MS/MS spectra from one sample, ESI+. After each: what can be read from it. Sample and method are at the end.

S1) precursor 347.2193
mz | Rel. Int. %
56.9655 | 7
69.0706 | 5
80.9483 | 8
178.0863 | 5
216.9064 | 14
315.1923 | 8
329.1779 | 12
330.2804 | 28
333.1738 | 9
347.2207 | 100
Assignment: Ion formula C19H32NaO4+; adduct and structure open. This ion alone may not settle the call. The spectrum may be mixed. It comes off at 395 s. Collision energy 40.

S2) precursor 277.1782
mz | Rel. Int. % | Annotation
57.0706 | 23 | C4H9+
81.0704 | 8 | C6H9+ (C9H17NaO3 lost)
93.0703 | 11 | C7H9+ (C8H17NaO3 lost)
107.0855 | 8 | C8H11+ (C7H15NaO3 lost)
121.1013 | 8 | C9H13+ (C6H13NaO3 lost)
179.1066 | 18 | C11H15O2+ (C4H11NaO lost)
215.2365 | 8 | 
235.1692 | 63 | C15H23O2+ (H3NaO lost)
245.1512 | 10 | C14H22NaO2+ (CH4O lost)
277.1791 | 100 | C15H26NaO3+ (precursor)
Assignment: Best ion formula, uncertain: C15H26NaO3+. This scan alone may not settle the call. Confidence 0.71. The spectrum may be mixed. It comes off at 398 s. Collision energy 40.

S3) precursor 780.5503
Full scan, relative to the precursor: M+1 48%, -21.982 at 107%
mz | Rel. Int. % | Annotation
67.0547 | 18 | C5H7+
81.0701 | 19 | C6H9+
86.0970 | 69 | C5H12N+
95.0856 | 25 | C7H11+
146.9817 | 100 | C2H5NaO4P+
184.0737 | 19 | 
300.9490 | 17 | 
597.4860 | 58 | 
721.4811 | 56 | C39H71NaO8P+ (C3H9N lost)
780.5605 | 59 | C42H80NNaO8P+ (precursor)
Assignment: Ion C42H80NNaO8P+, likely [M+Na]+ of C42H80NO8P; structure open. Likely class: Glycerophospholipids. Confidence 0.87. It comes off at 395 s. Collision energy 40.

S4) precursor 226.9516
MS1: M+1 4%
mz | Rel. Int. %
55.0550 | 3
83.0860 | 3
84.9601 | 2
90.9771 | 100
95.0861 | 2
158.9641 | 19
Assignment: Likely salt cluster ion: C3H3O6Na4+. Confidence 0.97. It comes off at 399 s. Collision energy 40.

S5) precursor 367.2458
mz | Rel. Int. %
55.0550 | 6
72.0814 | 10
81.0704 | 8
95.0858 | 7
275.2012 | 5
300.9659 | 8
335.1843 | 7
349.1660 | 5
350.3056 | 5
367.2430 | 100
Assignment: Fragments with one fitting formula: 95.0858 C7H11+, 81.0704 C6H9+, 72.0814 C4H10N+. The spectrum may be mixed. It comes off at 400 s. Collision energy 40.

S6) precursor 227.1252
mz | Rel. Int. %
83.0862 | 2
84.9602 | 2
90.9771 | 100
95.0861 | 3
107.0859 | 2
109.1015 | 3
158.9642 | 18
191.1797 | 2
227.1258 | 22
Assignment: Best ion formula, uncertain: C10H20NaO4+. The call may need more than this one scan. Much of the strong signal is not assigned to this ion. The spectrum may be mixed. It comes off at 401 s. Collision energy 40.

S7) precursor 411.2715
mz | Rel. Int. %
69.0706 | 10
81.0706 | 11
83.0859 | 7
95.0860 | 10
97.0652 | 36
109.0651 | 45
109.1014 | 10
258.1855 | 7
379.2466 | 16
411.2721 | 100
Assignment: Mass differences fit CH4O to 379.2466. Fragments with one fitting formula: 109.1014 C8H13+, 109.0651 C7H9O+, 97.0652 C6H9O+, 95.0860 C7H11+, 83.0859 C6H11+, 81.0706 C6H9+, 69.0706 C5H9+. The spectrum may be mixed. It comes off at 395 s. Collision energy 40.

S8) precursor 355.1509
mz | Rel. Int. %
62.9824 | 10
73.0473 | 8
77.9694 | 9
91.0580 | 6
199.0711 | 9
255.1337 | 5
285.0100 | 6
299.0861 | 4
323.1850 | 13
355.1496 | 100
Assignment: Not annotated. The spectrum may be mixed. It comes off at 395 s. Collision energy 40.

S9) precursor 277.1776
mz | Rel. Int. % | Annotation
67.0548 | 22 | C5H7+
79.0548 | 24 | C6H7+ (C9H19NaO3 lost)
81.0705 | 26 | C6H9+ (C9H17NaO3 lost)
93.0703 | 30 | C7H9+ (C8H17NaO3 lost)
95.0860 | 20 | C7H11+ (C8H15NaO3 lost)
107.0859 | 22 | C8H11+ (C7H15NaO3 lost)
121.1014 | 20 | C9H13+ (C6H13NaO3 lost)
135.1168 | 20 | C10H15+ (C5H11NaO3 lost)
245.1510 | 24 | C14H22NaO2+ (CH4O lost)
277.1779 | 100 | C15H26NaO3+ (precursor)
Assignment: Best ion formula, uncertain: C15H26NaO3+. This scan alone may not settle the call. Confidence 0.71. The spectrum may be mixed. It comes off at 395 s. Collision energy 40.

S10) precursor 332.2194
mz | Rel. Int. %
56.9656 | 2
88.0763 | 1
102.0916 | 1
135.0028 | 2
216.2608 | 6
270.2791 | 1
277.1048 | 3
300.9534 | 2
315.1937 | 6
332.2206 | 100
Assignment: Mass differences fit NH3 to 315.1937. Fragments with one fitting formula: 102.0916 C5H12NO+, 88.0763 C4H10NO+. The spectrum may be mixed. It comes off at 400 s. Collision energy 40.

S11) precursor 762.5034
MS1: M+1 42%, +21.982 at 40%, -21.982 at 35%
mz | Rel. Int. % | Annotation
86.0969 | 12 | C5H12N+
120.9663 | 11 | 
125.0000 | 11 | 
184.0734 | 56 | 
185.0774 | 13 | 
195.0046 | 9 | 
300.9717 | 15 | 
457.2324 | 100 | C21H39NaO7P+
458.2336 | 9 | 
762.4972 | 11 | 
Assignment: Best ion formula, uncertain: C41H74NNaO8P+. Confidence 0.57. It comes off at 400 s. Collision energy 40.

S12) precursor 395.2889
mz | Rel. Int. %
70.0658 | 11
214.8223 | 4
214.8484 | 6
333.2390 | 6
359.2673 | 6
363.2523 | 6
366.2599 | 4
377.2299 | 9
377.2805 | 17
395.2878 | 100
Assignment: Mass differences fit H2O to 377.2805. Fragments with one fitting formula: 70.0658 C4H8N+. The spectrum may be mixed. It comes off at 398 s. Collision energy 40.

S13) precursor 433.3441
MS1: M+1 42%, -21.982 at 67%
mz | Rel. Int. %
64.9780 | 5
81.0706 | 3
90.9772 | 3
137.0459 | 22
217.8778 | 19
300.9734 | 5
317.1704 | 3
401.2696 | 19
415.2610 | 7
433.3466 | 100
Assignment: Ion formula C29H46NaO+; adduct and structure open. This ion alone may not settle the call. It comes off at 399 s. Collision energy 40.

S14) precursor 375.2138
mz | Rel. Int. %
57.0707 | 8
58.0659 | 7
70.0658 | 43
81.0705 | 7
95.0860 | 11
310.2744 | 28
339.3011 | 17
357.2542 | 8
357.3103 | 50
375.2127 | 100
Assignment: Fragments with one fitting formula: 95.0860 C7H11+, 81.0705 C6H9+, 70.0658 C4H8N+. The spectrum may be mixed. It comes off at 398 s. Collision energy 40.

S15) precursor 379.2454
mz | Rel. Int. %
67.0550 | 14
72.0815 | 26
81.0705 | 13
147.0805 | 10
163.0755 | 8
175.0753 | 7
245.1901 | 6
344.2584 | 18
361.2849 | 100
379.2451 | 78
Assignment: Best ion formula, uncertain: C20H36NaO5+. This ion alone may not settle the call. The spectrum may be mixed. It comes off at 396 s. Collision energy 40.

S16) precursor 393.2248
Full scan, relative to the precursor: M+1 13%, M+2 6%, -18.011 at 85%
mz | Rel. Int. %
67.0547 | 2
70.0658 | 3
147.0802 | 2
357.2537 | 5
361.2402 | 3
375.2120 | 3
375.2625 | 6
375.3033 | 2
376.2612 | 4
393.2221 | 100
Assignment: Fragments with one fitting formula: 70.0658 C4H8N+, 67.0547 C5H7+. It comes off at 396 s. Collision energy 40.

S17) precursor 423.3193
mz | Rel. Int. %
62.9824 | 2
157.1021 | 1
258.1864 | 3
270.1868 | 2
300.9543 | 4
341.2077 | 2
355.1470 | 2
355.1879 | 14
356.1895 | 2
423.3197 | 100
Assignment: Ion formula C22H44N2NaO4+; adduct and structure open. This ion alone may not settle the call. The spectrum may be mixed. It comes off at 400 s. Collision energy 40.

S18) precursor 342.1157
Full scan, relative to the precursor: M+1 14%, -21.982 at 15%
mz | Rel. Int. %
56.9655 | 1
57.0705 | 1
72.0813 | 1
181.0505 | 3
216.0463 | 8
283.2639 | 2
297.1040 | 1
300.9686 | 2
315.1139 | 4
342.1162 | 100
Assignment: Fragments with one fitting formula: 72.0813 C4H10N+, 57.0705 C4H9+. It comes off at 399 s. Collision energy 40.

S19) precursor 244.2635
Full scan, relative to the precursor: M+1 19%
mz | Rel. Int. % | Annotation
57.0707 | 13 | C4H9+ (C11H25NO lost)
58.0659 | 4 | C3H8N+ (C12H26O lost)
62.0608 | 9 | C2H8NO+ (C13H26 lost)
71.0862 | 7 | C5H11+ (C10H23NO lost)
76.0763 | 3 | C3H10NO+ (C12H24 lost)
85.1018 | 4 | C6H13+ (C9H21NO lost)
175.0394 | 3 | 
217.0736 | 3 | 
235.0850 | 1 | 
244.2636 | 100 | C15H34NO+ (precursor)
Assignment: Ion C15H34NO+, likely [M+H]+ of C15H33NO; structure open. Confidence 0.86. It comes off at 400 s. Collision energy 40.

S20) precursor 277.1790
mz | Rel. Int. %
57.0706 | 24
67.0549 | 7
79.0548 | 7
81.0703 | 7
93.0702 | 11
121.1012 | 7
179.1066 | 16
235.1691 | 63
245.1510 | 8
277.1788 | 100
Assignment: Tentative formulas, best first: C17H25O3+ 0.47. Mass differences fit C2H2O to 235.1691. Fragments with one fitting formula: 121.1012 C9H13+, 93.0702 C7H9+, 81.0703 C6H9+, 79.0548 C6H7+, 67.0549 C5H7+, 57.0706 C4H9+. The spectrum may be mixed. It comes off at 398 s. Collision energy 40.

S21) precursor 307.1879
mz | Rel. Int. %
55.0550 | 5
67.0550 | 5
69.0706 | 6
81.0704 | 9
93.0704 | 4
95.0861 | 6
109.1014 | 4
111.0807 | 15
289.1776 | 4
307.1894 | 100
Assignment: Fragments with one fitting formula: 111.0807 C7H11O+, 109.1014 C8H13+, 95.0861 C7H11+, 93.0704 C7H9+, 81.0704 C6H9+, 69.0706 C5H9+, 55.0550 C4H7+. The spectrum may be mixed. It comes off at 397 s. Collision energy 40.

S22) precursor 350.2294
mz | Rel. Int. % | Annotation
81.0191 | 46 | CH5O4+
90.9771 | 36 | 
94.0268 | 22 | C3H5NNaO+
194.1153 | 23 | C9H17NNaO2+ (C9H16O2 lost)
206.1156 | 15 | C10H17NNaO2+ (C8H16O2 lost)
215.2453 | 17 | 
262.1414 | 100 | C13H21NNaO3+ (C5H12O lost)
282.9057 | 20 | 
332.2589 | 23 | 
333.1715 | 17 | 
Assignment: Best ion formula, uncertain: C18H33NNaO4+. This ion alone may not settle the call. Confidence 0.59. The spectrum may be mixed. It comes off at 398 s. Collision energy 40.

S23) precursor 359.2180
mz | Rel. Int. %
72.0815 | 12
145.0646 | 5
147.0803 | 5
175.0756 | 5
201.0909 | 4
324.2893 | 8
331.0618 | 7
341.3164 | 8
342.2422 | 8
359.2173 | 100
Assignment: Fragments with one fitting formula: 72.0815 C4H10N+. The spectrum may be mixed. It comes off at 397 s. Collision energy 40.

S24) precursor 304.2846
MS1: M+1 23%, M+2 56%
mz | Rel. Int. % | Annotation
56.0503 | 9 | C3H6N+
57.0707 | 22 | C4H9+
58.0659 | 6 | C3H8N+
71.0862 | 15 | C5H11+
74.0608 | 9 | C3H8NO+
85.1018 | 7 | C6H13+
88.0762 | 13 | C4H10NO+
122.0814 | 21 | C4H12NO3+ (C13H26 lost)
215.2564 | 8 | 
304.2871 | 100 | C17H38NO3+ (precursor)
Assignment: Ion C17H38NO3+, likely [M+H]+ of C17H37NO3; structure open. Likely class: Organonitrogen compounds. Confidence 0.79. It comes off at 401 s. Collision energy 40.
Candidates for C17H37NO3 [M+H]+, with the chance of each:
N,N-bis(2-hydroxyethyl)tridecan-1-amine oxide, CCCCCCCCCCCCC[N+]([O-])(CCO)CCO 49%
something else 51%

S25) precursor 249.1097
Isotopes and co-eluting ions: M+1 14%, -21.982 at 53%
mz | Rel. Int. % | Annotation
81.0704 | 5 | C6H9+ (C6H9NaO4 lost)
84.9602 | 3 | 
95.0860 | 4 | C7H11+ (C5H7NaO4 lost)
121.1013 | 4 | C9H13+ (C3H5NaO4 lost)
133.1014 | 3 | C10H13+ (C2H5NaO4 lost)
137.0598 | 4 | C8H9O2+ (C4H9NaO2 lost)
215.9339 | 11 | 
220.9073 | 3 | 
231.1754 | 3 | 
249.1104 | 100 | C12H18NaO4+ (precursor)
Assignment: Ion C12H18NaO4+, likely [M+Na]+ of C12H18O4; structure open. Confidence 0.95. It comes off at 396 s. Collision energy 40.

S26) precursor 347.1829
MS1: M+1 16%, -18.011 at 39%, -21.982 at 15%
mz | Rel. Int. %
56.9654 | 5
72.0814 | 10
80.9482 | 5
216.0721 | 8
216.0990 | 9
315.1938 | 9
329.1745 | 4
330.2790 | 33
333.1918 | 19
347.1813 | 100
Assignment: Mass differences fit H2O to 329.1745. Fragments with one fitting formula: 72.0814 C4H10N+. It comes off at 399 s. Collision energy 40.

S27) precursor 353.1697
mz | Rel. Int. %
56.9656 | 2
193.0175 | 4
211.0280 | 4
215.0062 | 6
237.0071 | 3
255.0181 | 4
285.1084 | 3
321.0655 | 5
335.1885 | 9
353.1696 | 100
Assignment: Mass differences fit C5H8 to 285.1084. The spectrum may be mixed. It comes off at 400 s. Collision energy 40.

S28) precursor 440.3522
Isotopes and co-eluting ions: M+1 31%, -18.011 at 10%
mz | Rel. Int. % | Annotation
69.0704 | 1 | C5H9+
184.1126 | 2 | C13H14N+
256.1705 | 2 | C17H22NO+ (C12H24O lost)
274.1788 | 3 | 
284.1645 | 4 | C18H22NO2+ (C11H24 lost)
300.9669 | 2 | 
312.2674 | 1 | 
404.3300 | 2 | 
422.3421 | 11 | C29H44NO+ (H2O lost)
440.3530 | 100 | C29H46NO2+ (precursor)
Assignment: Best ion formula, uncertain: C29H46NO2+. This scan alone may not settle the call. Confidence 0.72. It comes off at 401 s. Collision energy 40.

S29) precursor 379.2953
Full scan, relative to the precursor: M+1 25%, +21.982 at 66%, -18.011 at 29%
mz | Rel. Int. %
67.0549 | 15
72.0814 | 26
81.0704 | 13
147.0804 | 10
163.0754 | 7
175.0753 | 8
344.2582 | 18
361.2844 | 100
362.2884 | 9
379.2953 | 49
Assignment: Ion C22H39N2O3+, likely [M+H]+ of C22H38N2O3; structure open. It comes off at 397 s. Collision energy 40.

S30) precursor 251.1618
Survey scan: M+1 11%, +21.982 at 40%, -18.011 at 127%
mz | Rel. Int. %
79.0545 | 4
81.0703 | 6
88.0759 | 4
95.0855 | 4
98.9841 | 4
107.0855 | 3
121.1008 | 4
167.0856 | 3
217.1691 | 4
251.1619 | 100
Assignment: Fragments with one fitting formula: 95.0855 C7H11+, 88.0759 C4H10NO+, 81.0703 C6H9+. It comes off at 399 s. Collision energy 40.

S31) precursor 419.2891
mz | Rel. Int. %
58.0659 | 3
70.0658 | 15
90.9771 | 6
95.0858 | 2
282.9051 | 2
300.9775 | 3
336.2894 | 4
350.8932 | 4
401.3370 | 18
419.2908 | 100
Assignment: Best ion formula, uncertain: C22H40N2NaO4+. This ion alone may not settle the call. The spectrum may be mixed. It comes off at 398 s. Collision energy 40.

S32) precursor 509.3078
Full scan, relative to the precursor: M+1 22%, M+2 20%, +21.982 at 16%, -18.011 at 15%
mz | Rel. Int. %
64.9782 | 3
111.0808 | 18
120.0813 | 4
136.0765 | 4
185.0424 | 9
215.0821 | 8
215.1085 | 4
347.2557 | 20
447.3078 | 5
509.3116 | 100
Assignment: Mass differences fit C6H10O5 to 347.2557. Fragments with one fitting formula: 136.0765 C8H10NO+, 120.0813 C8H10N+, 111.0808 C7H11O+. It comes off at 397 s. Collision energy 40.

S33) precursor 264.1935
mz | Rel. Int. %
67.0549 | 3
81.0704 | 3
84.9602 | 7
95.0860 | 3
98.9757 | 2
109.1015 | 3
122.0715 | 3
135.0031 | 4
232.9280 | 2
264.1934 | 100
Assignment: Ion formula C14H27NNaO2+; adduct and structure open. This ion alone may not settle the call. The spectrum may be mixed. It comes off at 400 s. Collision energy 40.

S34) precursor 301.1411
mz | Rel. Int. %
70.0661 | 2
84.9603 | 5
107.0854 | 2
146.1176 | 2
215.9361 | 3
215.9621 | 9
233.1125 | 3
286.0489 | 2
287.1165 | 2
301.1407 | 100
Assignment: Fragments with one fitting formula: 146.1176 C7H16NO2+, 107.0854 C8H11+. The spectrum may be mixed. It comes off at 399 s. Collision energy 40.

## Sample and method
Species: Triticum aestivum
MS platform: Thermo Q Exactive HF-X Orbitrap
Strain: Zhoumai 22
Material: grain
Extract: 80% methanol
Method: positive polarity, C18
Sample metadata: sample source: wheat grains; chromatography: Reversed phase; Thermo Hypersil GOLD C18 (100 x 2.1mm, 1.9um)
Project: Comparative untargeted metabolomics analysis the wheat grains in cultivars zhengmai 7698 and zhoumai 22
